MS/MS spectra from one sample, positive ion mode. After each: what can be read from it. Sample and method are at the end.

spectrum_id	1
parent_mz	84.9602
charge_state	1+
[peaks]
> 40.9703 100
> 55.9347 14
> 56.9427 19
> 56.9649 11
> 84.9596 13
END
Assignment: Reads as inorganic or metal-containing ion.

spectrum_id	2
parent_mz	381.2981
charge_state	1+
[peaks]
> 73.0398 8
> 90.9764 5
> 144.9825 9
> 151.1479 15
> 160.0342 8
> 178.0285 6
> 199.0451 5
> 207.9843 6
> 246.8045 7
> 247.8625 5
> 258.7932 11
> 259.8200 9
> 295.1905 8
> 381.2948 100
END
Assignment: Small ions: 151.1479 C11H19+, 73.0398 C2H5N2O+.

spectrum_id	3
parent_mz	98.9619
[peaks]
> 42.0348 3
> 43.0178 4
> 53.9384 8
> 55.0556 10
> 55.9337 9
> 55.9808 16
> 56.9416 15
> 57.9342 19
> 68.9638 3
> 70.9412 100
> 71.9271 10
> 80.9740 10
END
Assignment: Reads as inorganic or metal-containing ion.

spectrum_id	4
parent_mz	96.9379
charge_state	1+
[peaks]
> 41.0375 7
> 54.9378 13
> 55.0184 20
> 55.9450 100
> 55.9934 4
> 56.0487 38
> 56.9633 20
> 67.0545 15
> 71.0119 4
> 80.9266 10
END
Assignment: Reads as inorganic or metal-containing ion. This scan alone may not settle the call.

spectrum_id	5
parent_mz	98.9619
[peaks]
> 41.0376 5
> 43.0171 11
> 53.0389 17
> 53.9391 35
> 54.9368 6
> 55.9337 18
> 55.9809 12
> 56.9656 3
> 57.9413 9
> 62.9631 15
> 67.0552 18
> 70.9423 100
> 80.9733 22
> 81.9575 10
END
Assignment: Reads as inorganic or metal-containing ion.

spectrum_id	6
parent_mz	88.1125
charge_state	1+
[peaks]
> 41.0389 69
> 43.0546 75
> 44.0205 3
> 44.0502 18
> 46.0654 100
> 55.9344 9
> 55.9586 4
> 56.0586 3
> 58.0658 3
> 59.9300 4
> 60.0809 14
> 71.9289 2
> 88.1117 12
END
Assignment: Mass differences fit C2H4 to 60.0809, C3H6 to 46.0654, C2H7N to 43.0546. Main product ions: 46.0654 C2H8N+, 44.0502 C2H6N+, 43.0546 C3H7+, 41.0389 C3H5+. Ion C5H14N+, likely [M+H]+ of C5H13N; structure open. Likely class: Organonitrogen compounds.
Possible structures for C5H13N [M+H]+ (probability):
  N-ethylpropan-1-amine, CCCNCC, p=0.16
  N,N-dimethylpropan-1-amine, CCCN(C)C, p=0.08
  N-ethylpropan-2-amine, CCNC(C)C, p=0.04
  methanidyl-methyl-propan-2-ylazanium, [CH2-][NH+](C)C(C)C, p=0.03
  none of these, p=0.69

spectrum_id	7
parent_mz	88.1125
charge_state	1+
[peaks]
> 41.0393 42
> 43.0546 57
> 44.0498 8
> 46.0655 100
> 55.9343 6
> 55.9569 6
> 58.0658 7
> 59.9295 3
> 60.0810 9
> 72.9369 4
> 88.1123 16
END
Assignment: Mass differences fit C3H6 to 46.0655, C2H7N to 43.0546. Peaks explained: 46.0655 C2H8N+, 43.0546 C3H7+, 41.0393 C3H5+. Ion C5H14N+, likely [M+H]+ of C5H13N; structure open. Likely class: Organonitrogen compounds.
Possible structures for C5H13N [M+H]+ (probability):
  N-ethylpropan-1-amine, CCCNCC, p=0.16
  N,N-dimethylpropan-1-amine, CCCN(C)C, p=0.08
  N-ethylpropan-2-amine, CCNC(C)C, p=0.04
  methanidyl-methyl-propan-2-ylazanium, [CH2-][NH+](C)C(C)C, p=0.03
  none of these, p=0.69

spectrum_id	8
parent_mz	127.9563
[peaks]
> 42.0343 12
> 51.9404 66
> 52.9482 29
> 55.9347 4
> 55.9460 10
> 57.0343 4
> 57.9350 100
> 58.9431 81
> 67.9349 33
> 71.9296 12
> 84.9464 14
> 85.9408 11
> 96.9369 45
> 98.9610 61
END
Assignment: Reads as inorganic or metal-containing ion.

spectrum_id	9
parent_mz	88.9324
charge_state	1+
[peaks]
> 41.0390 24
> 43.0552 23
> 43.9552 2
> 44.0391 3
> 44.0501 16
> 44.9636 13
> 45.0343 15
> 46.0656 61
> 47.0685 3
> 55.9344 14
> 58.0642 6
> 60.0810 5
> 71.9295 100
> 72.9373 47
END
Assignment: Probably not a sample metabolite as such: iron adduct ion, FeHO2+.

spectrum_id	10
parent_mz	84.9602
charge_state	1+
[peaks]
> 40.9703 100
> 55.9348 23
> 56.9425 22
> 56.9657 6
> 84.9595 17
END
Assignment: Reads as inorganic or metal-containing ion.

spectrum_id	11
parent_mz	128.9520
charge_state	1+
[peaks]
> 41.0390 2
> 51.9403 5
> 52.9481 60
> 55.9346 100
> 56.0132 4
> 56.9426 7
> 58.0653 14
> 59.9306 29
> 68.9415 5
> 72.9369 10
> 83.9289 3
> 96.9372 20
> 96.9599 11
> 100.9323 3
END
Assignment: Reads as inorganic or metal-containing ion.

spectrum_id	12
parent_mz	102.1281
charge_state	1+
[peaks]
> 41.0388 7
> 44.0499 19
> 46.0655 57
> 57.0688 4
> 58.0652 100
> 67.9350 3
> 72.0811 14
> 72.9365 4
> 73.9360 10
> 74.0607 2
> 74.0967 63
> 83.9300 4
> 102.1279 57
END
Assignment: Mass differences fit C2H4 to 74.0967, C4H8 to 46.0655. Fragment formulas: 74.0967 C4H12N+, 58.0652 C3H8N+, 46.0655 C2H8N+, 44.0499 C2H6N+. [M+H]+ of C6H15N, probably Triethylamine, CCN(CC)CC. Likely class: Organonitrogen compounds.
Possible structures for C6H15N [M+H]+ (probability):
  Triethylamine, CCN(CC)CC, p=0.80
  none of these, p=0.20

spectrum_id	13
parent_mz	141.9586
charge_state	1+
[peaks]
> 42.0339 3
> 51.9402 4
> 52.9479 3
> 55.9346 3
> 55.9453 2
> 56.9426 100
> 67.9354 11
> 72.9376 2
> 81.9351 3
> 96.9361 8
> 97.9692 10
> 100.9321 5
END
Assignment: Reads as inorganic or metal-containing ion.

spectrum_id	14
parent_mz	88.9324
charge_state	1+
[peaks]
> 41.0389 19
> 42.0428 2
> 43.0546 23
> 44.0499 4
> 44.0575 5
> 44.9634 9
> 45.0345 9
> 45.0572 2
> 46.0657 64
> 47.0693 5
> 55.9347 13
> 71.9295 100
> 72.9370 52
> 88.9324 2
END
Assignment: Probably not a sample metabolite as such: iron adduct ion, FeHO2+.

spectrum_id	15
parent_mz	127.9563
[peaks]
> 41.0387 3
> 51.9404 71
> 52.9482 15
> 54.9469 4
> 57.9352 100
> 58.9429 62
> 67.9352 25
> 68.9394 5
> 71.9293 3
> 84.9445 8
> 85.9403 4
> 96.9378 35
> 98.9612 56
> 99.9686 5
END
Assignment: Reads as inorganic or metal-containing ion.

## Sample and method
Sample origin: Homo sapiens
Instrument: 6545 Q-TOF LC/MS
Dose: 10 uL injection
Study: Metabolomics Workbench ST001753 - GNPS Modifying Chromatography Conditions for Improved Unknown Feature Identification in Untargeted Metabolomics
